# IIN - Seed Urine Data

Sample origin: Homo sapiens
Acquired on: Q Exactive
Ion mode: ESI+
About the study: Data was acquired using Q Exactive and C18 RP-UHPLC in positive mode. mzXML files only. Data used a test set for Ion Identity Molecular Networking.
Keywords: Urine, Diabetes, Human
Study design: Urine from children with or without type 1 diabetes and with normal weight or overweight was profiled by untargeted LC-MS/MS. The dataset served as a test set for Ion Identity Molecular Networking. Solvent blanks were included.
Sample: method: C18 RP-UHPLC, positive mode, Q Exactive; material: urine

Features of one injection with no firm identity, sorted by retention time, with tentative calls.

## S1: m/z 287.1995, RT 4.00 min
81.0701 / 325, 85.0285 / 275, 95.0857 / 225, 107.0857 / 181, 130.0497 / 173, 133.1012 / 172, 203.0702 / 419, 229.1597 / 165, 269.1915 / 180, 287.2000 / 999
Tentative composition C19H27O2+. Possibly formed in the source.
Peaks:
  81.0701 C6H9+
  85.0285 C4H5O2+
  95.0857 C7H11+
  107.0857 C8H11+
  133.1012 C10H13+
  229.1597 C16H21O+ (loss of C3H6O)
  287.2000 precursor

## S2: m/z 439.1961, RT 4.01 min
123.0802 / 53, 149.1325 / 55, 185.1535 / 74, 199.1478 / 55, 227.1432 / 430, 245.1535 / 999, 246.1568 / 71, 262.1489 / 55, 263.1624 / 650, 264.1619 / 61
Small ions: 149.1325 C11H17+. Candidate ion formulas, none certain: C19H33N2NaO6P+ 0.27.

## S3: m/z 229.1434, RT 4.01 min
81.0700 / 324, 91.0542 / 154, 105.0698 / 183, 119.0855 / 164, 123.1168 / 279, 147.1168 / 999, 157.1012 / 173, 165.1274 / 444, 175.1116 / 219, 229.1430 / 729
Likely the lipid FA 12:2;O2 (C12H20O4, [M+H]+).
Peaks:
  81.0700 C6H9+
  91.0542 C7H7+
  105.0698 C8H9+
  119.0855 C9H11+
  123.1168 C9H15+
  147.1168 C11H15+ (loss of CH6O4)
  157.1012 C12H13+ (loss of H8O4)
  165.1274 C11H17O+ (loss of CH2O2 + H2O)
  175.1116 C12H15O+ (loss of 3 H2O)
  229.1430 precursor

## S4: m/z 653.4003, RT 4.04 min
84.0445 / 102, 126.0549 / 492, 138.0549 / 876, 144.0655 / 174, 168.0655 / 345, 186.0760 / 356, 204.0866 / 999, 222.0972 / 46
Tentatively CC(=O)NC1C(OC2CCC3(C)C(C2)CC(O)C2C3CCC3(C)C(C(C)CCC(=O)NCC(=O)O)CCC23)OC(CO)C(O)C1O or a related isomer (C34H56N2O10, [M+H]+).
Peaks:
  84.0445 C4H6NO+
  126.0549 C6H8NO2+
  138.0549 C7H8NO2+
  144.0655 C6H10NO3+
  168.0655 C8H10NO3+
  186.0760 C8H12NO4+
  204.0866 C8H14NO5+
  222.0972 C8H16NO6+
Candidates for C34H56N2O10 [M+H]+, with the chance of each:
  CC(=O)NC1C(OC2CC3CC(O)CCC3(C)C3CCC4(C)C(C(C)CCC(=O)NCC(=O)O)CCC4C23)OC(CO)C(O)C1O, p=0.30
  CC(=O)NC1C(OC2CCC3(C)C(C2)CC(O)C2C3CCC3(C)C(C(C)CCC(=O)NCC(=O)O)CCC23)OC(CO)C(O)C1O, p=0.20
  none of these, p=0.50

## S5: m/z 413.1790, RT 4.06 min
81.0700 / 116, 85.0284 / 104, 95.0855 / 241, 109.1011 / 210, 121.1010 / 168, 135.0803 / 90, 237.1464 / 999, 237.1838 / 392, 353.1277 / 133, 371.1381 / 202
Likely formula C18H30O9 ([M+Na]+, ion C18H30NaO9+).
Peaks:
  81.0700 C6H9+
  85.0284 C4H5O2+
  95.0855 C7H11+
  109.1011 C8H13+
  121.1010 C9H13+
  135.0803 C9H11O+
  237.1464 C12H22NaO3+
  237.1838 C15H25O2+

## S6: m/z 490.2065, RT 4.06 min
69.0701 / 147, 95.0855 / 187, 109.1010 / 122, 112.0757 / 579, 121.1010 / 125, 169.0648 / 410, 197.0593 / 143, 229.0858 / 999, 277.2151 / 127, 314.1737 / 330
Likely formula C25H31NO9 ([M+H]+, ion C25H32NO9+).
Peaks:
  69.0701 C5H9+
  95.0855 C7H11+
  109.1010 C8H13+
  112.0757 C6H10NO+
  121.1010 C9H13+
  169.0648 C12H9O+
  197.0593 C13H9O2+
  229.0858 C14H13O3+
  314.1737 C19H24NO3+
Candidates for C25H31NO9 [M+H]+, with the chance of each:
  COc1cc(C=CC=CC=CC(=O)N2CCCCC2)ccc1OC1OC(C(=O)O)C(O)C(O)C1O (in silico), p=0.15
  none of these, p=0.85

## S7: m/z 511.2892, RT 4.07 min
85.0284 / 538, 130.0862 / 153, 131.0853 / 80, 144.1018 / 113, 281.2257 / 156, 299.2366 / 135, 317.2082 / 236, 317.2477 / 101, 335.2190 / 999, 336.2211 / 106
Ion formula C27H43O9+; adduct and structure open. A better scan would help confirm this.

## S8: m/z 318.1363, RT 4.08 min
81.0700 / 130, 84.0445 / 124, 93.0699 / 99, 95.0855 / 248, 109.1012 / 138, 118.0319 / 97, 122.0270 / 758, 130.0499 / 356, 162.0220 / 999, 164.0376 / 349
Tentative composition C14H24NO5S+.
Peaks:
  81.0700 C6H9+
  84.0445 C4H6NO+
  93.0699 C7H9+
  95.0855 C7H11+
  109.1012 C8H13+
  118.0319 C4H8NOS+
  122.0270 C3H8NO2S+
  130.0499 C5H8NO3+
  162.0220 C5H8NO3S+
  164.0376 C5H10NO3S+

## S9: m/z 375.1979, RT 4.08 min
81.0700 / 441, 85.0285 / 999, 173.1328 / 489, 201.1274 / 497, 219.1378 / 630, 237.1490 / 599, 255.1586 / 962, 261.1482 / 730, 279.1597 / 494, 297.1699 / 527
Small ions: 173.1328 C13H17+, 85.0285 C4H5O2+, 81.0700 C6H9+.

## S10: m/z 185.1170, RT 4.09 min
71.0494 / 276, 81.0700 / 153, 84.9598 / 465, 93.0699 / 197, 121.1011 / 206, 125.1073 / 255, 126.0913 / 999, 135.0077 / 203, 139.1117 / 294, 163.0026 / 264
Tentative composition C10H17O3+. Some main peaks are unassigned, so the spectrum may be mixed.

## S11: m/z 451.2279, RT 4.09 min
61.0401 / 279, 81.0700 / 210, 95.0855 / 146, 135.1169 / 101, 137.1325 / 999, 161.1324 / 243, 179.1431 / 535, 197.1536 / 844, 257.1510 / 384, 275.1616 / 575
Small ions: 161.1324 C12H17+, 137.1325 C10H17+, 135.1169 C10H15+, 95.0855 C7H11+, 81.0700 C6H9+.

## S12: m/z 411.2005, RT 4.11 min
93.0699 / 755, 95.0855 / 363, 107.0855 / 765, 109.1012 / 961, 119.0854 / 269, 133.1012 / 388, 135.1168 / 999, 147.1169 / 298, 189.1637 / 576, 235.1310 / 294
Tentative composition C21H31O8+.
Peaks:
  93.0699 C7H9+
  95.0855 C7H11+
  107.0855 C8H11+
  109.1012 C8H13+
  119.0854 C9H11+
  133.1012 C10H13+
  135.1168 C10H15+
  147.1169 C11H15+
  189.1637 C14H21+

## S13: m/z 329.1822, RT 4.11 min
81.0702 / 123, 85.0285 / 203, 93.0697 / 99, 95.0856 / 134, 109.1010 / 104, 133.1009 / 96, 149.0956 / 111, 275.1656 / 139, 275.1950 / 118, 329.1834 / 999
Small ions: 133.1009 C10H13+, 109.1010 C8H13+, 95.0856 C7H11+, 93.0697 C7H9+, 85.0285 C4H5O2+, 81.0702 C6H9+.

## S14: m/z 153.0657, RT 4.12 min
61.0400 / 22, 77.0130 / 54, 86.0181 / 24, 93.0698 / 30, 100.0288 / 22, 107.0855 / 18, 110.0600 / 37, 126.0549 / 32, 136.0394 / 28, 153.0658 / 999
Likely N1-Methyl-2-pyridone-5-carboxamide, Cn1cc(C(N)=O)ccc1=O (C7H8N2O2, [M+H]+).
Peaks:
  77.0130 C4HN2+ (loss of C3H8O2)
  110.0600 C6H8NO+ (loss of HNCO)
  126.0549 C6H8NO2+ (loss of HCN)
  136.0394 C7H6NO2+ (loss of NH3)
  153.0658 precursor
Candidates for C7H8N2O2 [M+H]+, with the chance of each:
  N1-Methyl-2-pyridone-5-carboxamide, Cn1cc(C(N)=O)ccc1=O, p=0.84
  none of these, p=0.16

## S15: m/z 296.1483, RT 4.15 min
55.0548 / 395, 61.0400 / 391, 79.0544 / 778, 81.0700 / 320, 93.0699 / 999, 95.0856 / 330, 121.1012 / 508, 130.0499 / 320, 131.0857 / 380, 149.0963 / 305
Likely formula C15H21NO5 ([M+H]+, ion C15H22NO5+).
Peaks:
  55.0548 C4H7+
  79.0544 C6H7+
  81.0700 C6H9+
  93.0699 C7H9+
  95.0856 C7H11+
  121.1012 C9H13+
  130.0499 C5H8NO3+
  131.0857 C10H11+
  149.0963 C10H13O+
